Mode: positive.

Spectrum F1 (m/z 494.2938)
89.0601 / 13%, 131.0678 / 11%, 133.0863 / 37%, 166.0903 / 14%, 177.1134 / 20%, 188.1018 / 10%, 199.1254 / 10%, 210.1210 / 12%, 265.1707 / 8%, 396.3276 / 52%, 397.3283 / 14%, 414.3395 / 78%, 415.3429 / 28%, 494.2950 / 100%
Ion formula probably C27H44NO5S+. Elutes at 3.0 min.

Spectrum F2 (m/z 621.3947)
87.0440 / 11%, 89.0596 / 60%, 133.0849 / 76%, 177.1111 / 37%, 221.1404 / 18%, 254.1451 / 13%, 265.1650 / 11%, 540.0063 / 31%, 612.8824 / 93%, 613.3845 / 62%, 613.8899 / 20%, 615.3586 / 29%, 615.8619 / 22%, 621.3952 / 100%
Fragments with one fitting formula: 89.0596 C4H9O2+, 87.0440 C4H7O2+. Possible markers: 89.0596 (polyethylene glycol unit). Elutes at 2.9 min.

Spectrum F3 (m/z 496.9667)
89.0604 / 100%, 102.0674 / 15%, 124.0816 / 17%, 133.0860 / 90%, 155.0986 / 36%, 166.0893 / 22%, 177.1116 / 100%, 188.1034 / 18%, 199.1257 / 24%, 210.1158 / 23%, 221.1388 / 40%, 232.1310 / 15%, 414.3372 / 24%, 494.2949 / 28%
Fragments with one fitting formula: 89.0604 C4H9O2+. Possible markers: 89.0604 (polyethylene glycol unit). Elutes at 3.0 min.

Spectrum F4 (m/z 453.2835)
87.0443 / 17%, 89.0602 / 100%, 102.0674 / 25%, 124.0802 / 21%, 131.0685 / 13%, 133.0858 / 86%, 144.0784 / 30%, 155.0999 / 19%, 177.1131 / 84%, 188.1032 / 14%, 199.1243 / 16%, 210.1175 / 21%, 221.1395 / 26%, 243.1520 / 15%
Fragments with one fitting formula: 89.0602 C4H9O2+, 87.0443 C4H7O2+. Possible markers: 89.0602 (polyethylene glycol unit). Elutes at 3.0 min.

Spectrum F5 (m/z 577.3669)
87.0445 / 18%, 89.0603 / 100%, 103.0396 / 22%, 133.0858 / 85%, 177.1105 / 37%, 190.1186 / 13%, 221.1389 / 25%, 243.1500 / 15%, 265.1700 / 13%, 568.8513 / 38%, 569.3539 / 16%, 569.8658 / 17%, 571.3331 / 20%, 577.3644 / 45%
Fragments with one fitting formula: 103.0396 C4H7O3+, 89.0603 C4H9O2+, 87.0445 C4H7O2+. Possible markers: 89.0603 (polyethylene glycol unit). Elutes at 2.9 min.

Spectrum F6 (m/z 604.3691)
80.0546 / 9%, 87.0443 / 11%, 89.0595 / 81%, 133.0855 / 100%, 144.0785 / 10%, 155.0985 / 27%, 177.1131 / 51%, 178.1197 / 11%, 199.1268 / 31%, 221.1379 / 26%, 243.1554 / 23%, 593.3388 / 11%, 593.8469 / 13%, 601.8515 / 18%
Fragments with one fitting formula: 89.0595 C4H9O2+, 87.0443 C4H7O2+. Possible markers: 89.0595 (polyethylene glycol unit). Elutes at 2.9 min.

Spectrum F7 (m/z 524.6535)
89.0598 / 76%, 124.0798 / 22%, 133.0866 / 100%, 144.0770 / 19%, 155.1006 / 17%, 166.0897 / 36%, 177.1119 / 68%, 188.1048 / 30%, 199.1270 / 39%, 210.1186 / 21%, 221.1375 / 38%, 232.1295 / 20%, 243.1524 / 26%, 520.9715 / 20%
Fragments with one fitting formula: 89.0598 C4H9O2+. Possible markers: 89.0598 (polyethylene glycol unit). Elutes at 3.1 min.

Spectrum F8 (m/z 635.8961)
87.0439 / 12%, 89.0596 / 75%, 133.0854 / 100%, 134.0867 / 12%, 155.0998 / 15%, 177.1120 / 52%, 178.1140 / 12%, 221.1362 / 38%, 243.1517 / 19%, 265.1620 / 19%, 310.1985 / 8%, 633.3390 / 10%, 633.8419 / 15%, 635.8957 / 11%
Fragments with one fitting formula: 89.0596 C4H9O2+, 87.0439 C4H7O2+. Possible markers: 89.0596 (polyethylene glycol unit). Elutes at 2.9 min.

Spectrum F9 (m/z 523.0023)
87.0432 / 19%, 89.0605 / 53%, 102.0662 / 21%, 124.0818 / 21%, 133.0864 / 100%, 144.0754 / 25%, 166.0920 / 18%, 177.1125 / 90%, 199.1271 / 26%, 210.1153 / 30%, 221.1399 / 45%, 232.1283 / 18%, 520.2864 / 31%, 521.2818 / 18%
Fragments with one fitting formula: 144.0754 C5H10N3O2+, 89.0605 C4H9O2+, 87.0432 C4H7O2+. Possible markers: 89.0605 (polyethylene glycol unit). Elutes at 3.1 min.

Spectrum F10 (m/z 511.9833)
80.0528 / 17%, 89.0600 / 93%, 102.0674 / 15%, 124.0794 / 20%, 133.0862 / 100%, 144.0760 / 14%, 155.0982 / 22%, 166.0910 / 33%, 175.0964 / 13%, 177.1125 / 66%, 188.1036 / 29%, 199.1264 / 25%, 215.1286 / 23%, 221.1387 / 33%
Fragments with one fitting formula: 144.0760 C5H10N3O2+, 89.0600 C4H9O2+. Possible markers: 89.0600 (polyethylene glycol unit). Elutes at 3.1 min.

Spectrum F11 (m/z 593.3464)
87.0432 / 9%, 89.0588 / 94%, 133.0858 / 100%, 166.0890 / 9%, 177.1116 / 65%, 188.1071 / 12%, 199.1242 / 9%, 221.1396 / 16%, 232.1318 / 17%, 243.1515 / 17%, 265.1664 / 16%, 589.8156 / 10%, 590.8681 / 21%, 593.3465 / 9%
Fragments with one fitting formula: 89.0588 C4H9O2+, 87.0432 C4H7O2+. Possible markers: 89.0588 (polyethylene glycol unit). Elutes at 2.9 min.

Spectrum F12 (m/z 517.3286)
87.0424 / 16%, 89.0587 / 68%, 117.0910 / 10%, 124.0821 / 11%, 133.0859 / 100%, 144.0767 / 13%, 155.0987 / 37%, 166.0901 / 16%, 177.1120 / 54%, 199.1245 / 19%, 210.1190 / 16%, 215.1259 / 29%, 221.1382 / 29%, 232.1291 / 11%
Fragments with one fitting formula: 117.0910 C6H13O2+, 89.0587 C4H9O2+. Possible markers: 89.0587 (polyethylene glycol unit). Elutes at 3.1 min.

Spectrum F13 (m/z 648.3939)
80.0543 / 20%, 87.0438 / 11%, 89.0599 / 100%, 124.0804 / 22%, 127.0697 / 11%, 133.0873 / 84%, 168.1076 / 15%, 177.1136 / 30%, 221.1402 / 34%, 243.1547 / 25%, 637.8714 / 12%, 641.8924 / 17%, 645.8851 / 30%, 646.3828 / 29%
Fragments with one fitting formula: 89.0599 C4H9O2+, 87.0438 C4H7O2+. Possible markers: 89.0599 (polyethylene glycol unit). Elutes at 3.0 min.

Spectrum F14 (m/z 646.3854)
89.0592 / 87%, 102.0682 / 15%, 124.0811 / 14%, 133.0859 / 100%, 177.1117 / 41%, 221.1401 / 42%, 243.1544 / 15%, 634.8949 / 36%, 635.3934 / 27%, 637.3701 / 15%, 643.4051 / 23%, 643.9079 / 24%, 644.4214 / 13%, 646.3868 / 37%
Fragments with one fitting formula: 89.0592 C4H9O2+. Possible markers: 89.0592 (polyethylene glycol unit). Elutes at 2.9 min.

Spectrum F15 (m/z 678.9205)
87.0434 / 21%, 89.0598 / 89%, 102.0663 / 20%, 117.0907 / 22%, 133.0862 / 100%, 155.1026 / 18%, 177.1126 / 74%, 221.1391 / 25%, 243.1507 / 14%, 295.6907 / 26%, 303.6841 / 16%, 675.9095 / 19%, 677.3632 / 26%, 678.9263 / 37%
Fragments with one fitting formula: 89.0598 C4H9O2+, 87.0434 C4H7O2+. Possible markers: 89.0598 (polyethylene glycol unit). Elutes at 3.0 min.

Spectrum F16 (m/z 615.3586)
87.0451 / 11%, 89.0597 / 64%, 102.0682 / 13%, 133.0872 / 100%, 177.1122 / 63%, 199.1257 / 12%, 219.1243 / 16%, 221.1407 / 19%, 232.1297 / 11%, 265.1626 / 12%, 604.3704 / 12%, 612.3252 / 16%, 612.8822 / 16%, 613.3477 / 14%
Fragments with one fitting formula: 89.0597 C4H9O2+. Possible markers: 89.0597 (polyethylene glycol unit). Elutes at 2.9 min.

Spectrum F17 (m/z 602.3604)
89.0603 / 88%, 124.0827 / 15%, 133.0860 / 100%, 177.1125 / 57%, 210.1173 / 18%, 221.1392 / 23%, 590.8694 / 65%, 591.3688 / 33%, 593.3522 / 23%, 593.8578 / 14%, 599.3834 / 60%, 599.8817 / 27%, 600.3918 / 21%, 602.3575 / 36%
Fragments with one fitting formula: 89.0603 C4H9O2+. Possible markers: 89.0603 (polyethylene glycol unit). Elutes at 2.9 min.

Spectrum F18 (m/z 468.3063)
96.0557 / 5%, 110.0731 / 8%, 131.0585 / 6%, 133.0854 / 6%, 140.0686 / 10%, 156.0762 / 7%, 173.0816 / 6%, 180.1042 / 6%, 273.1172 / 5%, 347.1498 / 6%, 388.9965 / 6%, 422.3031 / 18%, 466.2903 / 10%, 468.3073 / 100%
Fragments with one fitting formula: 156.0762 C6H10N3O2+. Elutes at 2.9 min.

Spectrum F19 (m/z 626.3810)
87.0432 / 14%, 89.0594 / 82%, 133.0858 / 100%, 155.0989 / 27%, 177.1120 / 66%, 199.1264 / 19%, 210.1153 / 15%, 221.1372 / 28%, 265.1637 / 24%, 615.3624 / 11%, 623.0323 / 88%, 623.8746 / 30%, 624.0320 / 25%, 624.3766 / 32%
Fragments with one fitting formula: 89.0594 C4H9O2+, 87.0432 C4H7O2+. Possible markers: 89.0594 (polyethylene glycol unit). Elutes at 2.9 min.

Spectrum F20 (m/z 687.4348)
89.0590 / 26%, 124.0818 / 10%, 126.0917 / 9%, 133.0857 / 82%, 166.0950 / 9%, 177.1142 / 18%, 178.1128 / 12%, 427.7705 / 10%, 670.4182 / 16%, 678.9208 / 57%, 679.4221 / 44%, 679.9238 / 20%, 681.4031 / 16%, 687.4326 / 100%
Fragments with one fitting formula: 126.0917 C7H12NO+, 89.0590 C4H9O2+. Possible markers: 89.0590 (polyethylene glycol unit). Elutes at 3.0 min.

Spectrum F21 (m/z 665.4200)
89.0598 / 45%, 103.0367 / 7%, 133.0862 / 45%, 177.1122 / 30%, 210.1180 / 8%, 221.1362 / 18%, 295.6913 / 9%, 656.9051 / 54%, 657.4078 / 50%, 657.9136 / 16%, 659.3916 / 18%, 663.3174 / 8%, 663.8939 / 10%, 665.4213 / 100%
Fragments with one fitting formula: 89.0598 C4H9O2+. Possible markers: 89.0598 (polyethylene glycol unit). Elutes at 3.0 min.

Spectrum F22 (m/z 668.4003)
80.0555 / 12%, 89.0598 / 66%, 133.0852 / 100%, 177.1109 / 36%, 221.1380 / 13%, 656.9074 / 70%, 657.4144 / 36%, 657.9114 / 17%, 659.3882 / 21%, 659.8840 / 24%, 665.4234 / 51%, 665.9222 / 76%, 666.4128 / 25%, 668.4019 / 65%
Fragments with one fitting formula: 89.0598 C4H9O2+. Possible markers: 89.0598 (polyethylene glycol unit). Elutes at 3.0 min.

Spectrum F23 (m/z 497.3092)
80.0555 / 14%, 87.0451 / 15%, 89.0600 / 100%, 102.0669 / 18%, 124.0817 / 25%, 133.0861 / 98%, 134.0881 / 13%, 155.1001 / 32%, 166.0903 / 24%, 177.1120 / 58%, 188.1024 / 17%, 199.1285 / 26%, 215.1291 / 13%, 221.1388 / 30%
Fragments with one fitting formula: 89.0600 C4H9O2+. Possible markers: 89.0600 (polyethylene glycol unit). Elutes at 3.1 min.

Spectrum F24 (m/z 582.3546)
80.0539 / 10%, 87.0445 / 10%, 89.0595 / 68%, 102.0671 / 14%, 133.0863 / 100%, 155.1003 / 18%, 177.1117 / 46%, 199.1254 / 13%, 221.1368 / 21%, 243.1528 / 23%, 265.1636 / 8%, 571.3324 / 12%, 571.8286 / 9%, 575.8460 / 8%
Fragments with one fitting formula: 89.0595 C4H9O2+, 87.0445 C4H7O2+. Possible markers: 89.0595 (polyethylene glycol unit). Elutes at 2.9 min.

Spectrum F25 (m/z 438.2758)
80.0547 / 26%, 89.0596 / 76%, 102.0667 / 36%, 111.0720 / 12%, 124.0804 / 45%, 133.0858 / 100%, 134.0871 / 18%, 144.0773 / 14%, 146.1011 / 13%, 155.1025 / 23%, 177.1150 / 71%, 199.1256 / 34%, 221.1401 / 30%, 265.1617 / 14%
Fragments with one fitting formula: 89.0596 C4H9O2+. Possible markers: 89.0596 (polyethylene glycol unit). Elutes at 3.0 min.

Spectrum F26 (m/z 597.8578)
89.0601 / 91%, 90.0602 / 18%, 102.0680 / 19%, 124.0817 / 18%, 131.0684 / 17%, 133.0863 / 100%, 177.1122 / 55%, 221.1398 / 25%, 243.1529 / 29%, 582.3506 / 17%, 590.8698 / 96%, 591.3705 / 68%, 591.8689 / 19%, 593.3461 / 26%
Fragments with one fitting formula: 89.0601 C4H9O2+. Possible markers: 89.0601 (polyethylene glycol unit). Elutes at 2.9 min.

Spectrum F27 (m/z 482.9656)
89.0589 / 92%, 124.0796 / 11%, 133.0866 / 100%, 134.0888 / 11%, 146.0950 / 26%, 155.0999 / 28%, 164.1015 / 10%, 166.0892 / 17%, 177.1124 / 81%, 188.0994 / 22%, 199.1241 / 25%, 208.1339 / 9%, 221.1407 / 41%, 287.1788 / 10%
Fragments with one fitting formula: 89.0589 C4H9O2+. Possible markers: 89.0589 (polyethylene glycol unit). Elutes at 3.0 min.

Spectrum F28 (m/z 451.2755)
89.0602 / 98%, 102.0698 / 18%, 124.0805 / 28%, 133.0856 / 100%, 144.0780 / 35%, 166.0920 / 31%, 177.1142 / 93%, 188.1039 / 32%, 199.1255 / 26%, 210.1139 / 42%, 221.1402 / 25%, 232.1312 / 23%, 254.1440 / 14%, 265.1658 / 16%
Fragments with one fitting formula: 89.0602 C4H9O2+. Possible markers: 89.0602 (polyethylene glycol unit). Elutes at 3.0 min.

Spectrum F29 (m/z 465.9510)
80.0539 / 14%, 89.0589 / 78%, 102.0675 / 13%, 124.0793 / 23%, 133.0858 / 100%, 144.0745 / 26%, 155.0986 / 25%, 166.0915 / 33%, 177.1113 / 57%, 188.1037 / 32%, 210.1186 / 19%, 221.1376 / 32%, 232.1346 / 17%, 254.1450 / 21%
Fragments with one fitting formula: 89.0589 C4H9O2+. Possible markers: 89.0589 (polyethylene glycol unit). Elutes at 3.0 min.

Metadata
Sample origin: Homo sapiens
Mass spectrometer: maXis
Study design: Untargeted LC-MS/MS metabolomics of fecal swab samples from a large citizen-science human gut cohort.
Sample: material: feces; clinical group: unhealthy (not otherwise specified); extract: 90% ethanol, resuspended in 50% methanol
Project: AmericanGut3K dataset
Tags: Fecal
